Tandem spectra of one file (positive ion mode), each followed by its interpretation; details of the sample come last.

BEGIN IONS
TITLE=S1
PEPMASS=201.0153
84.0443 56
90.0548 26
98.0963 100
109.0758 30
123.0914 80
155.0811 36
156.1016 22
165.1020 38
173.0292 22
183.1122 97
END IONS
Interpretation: Low-mass fragments fit 84.0443 C4H6NO+. Often a marker: 84.0443 (glutamate or glutamine fragment); isomers are possible. RT 0.3 min.

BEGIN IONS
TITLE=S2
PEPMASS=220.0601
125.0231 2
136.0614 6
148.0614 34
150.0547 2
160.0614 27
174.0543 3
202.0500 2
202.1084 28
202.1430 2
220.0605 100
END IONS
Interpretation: Ion formula probably C11H10NO4+. The call may need more than this one scan. RT 0.5 min.

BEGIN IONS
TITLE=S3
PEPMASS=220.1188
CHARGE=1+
136.0614 3 C5H6N5+ protonated adenine
148.0614 13 C6H6N5+ loss of C4H8O
160.0618 11 C7H6N5+ loss of C3H8O
160.0753 2
174.0547 2
174.0902 2 C9H10N4+•
202.0854 6 C10H10N4O+•
202.1075 12 C10H12N5+ loss of H2O
202.1431 8
220.1175 100 C10H14N5O+ precursor
END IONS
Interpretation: [M+H]+ of C10H13N5O, probably Zeatin, CC(=CCNc1nc[nH]c2ncnc1-2)CO. Class: Imidazopyrimidines. Confidence 0.70. RT 0.5 min.
Ranked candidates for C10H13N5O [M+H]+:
70% Zeatin, CC(=CCNc1nc[nH]c2ncnc1-2)CO
30% something else

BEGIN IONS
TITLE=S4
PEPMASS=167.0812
107.0601 41 C6H7N2+ loss of C2H4O2
108.0679 16 C6H8N2+•
119.0601 45 C7H7N2+ loss of CH4O2
120.0804 15
121.0756 96 C7H9N2+ loss of CH2O2
121.0838 100
131.0600 35 C8H7N2+ loss of 2 H2O
149.0706 99 C8H9N2O+ loss of H2O
149.1069 60
167.0812 45 C8H11N2O2+ precursor
END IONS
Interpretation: C8H11N2O2+; most likely C8H10N2O2 as [M+H]+. No structure assigned. Confidence 0.95. RT 0.6 min.
Ranked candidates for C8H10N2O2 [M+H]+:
10% 5,7,8,9-tetrahydrooxepino[3,4-b]pyrazin-8-ol, OC1COCc2nccnc2C1
5% [(7S)-7,8-dihydro-5H-pyrano[3,4-b]pyrazin-7-yl]methanol, OCC1Cc2nccnc2CO1
85% something else

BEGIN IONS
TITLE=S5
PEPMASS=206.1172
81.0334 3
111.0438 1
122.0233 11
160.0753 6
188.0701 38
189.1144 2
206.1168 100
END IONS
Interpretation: C12H16NO2+; most likely C12H15NO2 as [M+H]+. No structure assigned. RT 0.6 min.

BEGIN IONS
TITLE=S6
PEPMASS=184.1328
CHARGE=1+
81.0335 24 C5H5O+ loss of C5H13NO
95.0489 7 C6H7O+ loss of C4H11NO
104.1067 5 C5H14NO+ loss of C5H4O
110.0598 3 C6H8NO+ loss of C4H10O
138.0546 13
138.0911 2 C8H12NO+ loss of C2H6O
138.1273 3 C9H16N+ loss of CH2O2
166.0495 3
166.0864 4
184.1327 100 C10H18NO2+ precursor
END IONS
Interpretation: C10H18NO2+; most likely C10H17NO2 as [M+H]+. No structure assigned. Confidence 0.82. RT 0.7 min.

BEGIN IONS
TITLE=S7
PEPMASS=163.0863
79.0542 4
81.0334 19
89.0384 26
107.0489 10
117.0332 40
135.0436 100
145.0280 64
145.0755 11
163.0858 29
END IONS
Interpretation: C9H11N2O+; most likely C9H10N2O as [M+H]+. No structure assigned. RT 0.7 min.

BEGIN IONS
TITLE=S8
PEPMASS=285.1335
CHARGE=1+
82.0524 5
83.0603 5 C4H7N2+
110.0710 75 C5H8N3+ loss of C10H9NO2
120.0805 19 C8H10N+ loss of C7H7N3O2
160.0753 4 C10H10NO+ loss of C5H7N3O
166.0607 17 C7H8N3O2+ loss of C8H9N
212.1177 34 C13H14N3+ loss of C2H3NO2
257.1390 18 C14H17N4O+ loss of CO
268.1072 11 C15H14N3O2+ loss of NH3
285.1335 100 C15H17N4O2+ precursor
END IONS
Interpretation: Likely CYCLO(-HIS-PHE), O=C1NC(Cc2cnc[nH]2)C(=O)NC1Cc1ccccc1 or a close isomer (C15H16N4O2, [M+H]+). Class: Carboxylic acids and derivatives. Confidence 0.71. RT 0.8 min.
Ranked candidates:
71% CYCLO(-HIS-PHE), O=C1NC(Cc2cnc[nH]2)C(=O)NC1Cc1ccccc1 as [M+H]+
9% Phe-his, NC(Cc1ccccc1)C(=O)NC(Cc1cnc[nH]1)C(=O)O as [M+H-H2O]+
20% something else

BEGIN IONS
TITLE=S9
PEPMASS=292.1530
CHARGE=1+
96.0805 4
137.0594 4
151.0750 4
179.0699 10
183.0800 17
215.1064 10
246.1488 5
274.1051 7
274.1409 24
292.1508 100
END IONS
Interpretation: Losses from the precursor: CH2O2 to 246.1488. Low-mass fragments fit 96.0805 C6H10N+. RT 1.0 min.

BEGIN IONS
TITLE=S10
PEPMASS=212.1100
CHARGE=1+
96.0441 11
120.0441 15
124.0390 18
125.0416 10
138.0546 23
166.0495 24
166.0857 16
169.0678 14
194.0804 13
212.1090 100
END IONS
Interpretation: Low-mass fragments fit 96.0441 C5H6NO+. RT 1.0 min.

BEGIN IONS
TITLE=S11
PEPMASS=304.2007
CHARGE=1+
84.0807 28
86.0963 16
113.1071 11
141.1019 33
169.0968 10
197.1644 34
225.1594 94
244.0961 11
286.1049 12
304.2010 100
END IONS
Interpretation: Candidate ion formulas, none certain: C17H26N3O2+, score 0.15. Low-mass fragments fit 169.0968 C8H13N2O2+, 141.1019 C7H13N2O+, 113.1071 C6H13N2+, 86.0963 C5H12N+, 84.0807 C5H10N+. Often a marker: 86.0963 (leucine or isoleucine immonium), 84.0807 (lysine or pipecolate immonium); isomers are possible. RT 1.1 min.

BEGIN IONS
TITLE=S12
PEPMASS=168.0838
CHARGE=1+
81.0335 8
108.0442 3
122.0598 7
125.0416 41 C7H9S+ loss of C2H5N
126.0910 4
139.0572 4 C8H11S+ loss of CH3N
140.1066 5
150.0547 5
150.0911 7
168.0838 100 C9H14NS+ precursor
END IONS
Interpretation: Ion formula probably C9H14NS+. Confidence 0.84. RT 1.1 min.

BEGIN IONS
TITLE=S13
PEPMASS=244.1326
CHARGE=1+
214.0857 10 C13H12NO2+ loss of C2H6
229.1093 37 C14H15NO2+•
244.1325 100 C15H18NO2+ precursor
END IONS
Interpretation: C15H18NO2+; most likely C15H17NO2 as [M+H]+. No structure assigned. Confidence 0.83. RT 1.4 min.

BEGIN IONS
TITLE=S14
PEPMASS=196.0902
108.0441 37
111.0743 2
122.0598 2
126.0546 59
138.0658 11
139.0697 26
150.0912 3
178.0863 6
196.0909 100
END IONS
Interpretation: Not annotated. RT 1.4 min.

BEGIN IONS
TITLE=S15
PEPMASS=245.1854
86.0963 100 C5H12N+ loss of C7H13NO3
109.0758 4 C6H9N2+ loss of C6H16O3
132.1016 4
215.0894 6
230.1127 24
245.1836 4 C12H25N2O3+ precursor
END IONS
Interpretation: C12H25N2O3+; most likely C12H24N2O3 as [M+H]+. No structure assigned. Class: Carboxylic acids and derivatives. Confidence 0.96. RT 1.5 min.
Ranked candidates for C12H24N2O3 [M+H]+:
30% Leucylleucine, CC(C)CC(N)C(=O)NC(CC(C)C)C(=O)O
4% H-Leu-Ile-OH, CCC(C)C(NC(=O)C(N)CC(C)C)C(=O)O
3% H-Ile-Leu-OH, CCC(C)C(N)C(=O)NC(CC(C)C)C(=O)O
63% something else

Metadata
MS platform: Q Exactive
Preparation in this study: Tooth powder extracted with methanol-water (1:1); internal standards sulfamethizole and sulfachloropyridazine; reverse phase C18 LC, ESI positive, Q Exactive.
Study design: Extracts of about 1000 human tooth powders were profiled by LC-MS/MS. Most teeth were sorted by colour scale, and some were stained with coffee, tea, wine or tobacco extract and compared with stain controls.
Sample metadata: material: coffee stain extract; method: C18 reverse phase, ESI positive, Q Exactive; run type: standard; extract: methanol-water (1:1)
Study: phase2 1000 teeth
Accession: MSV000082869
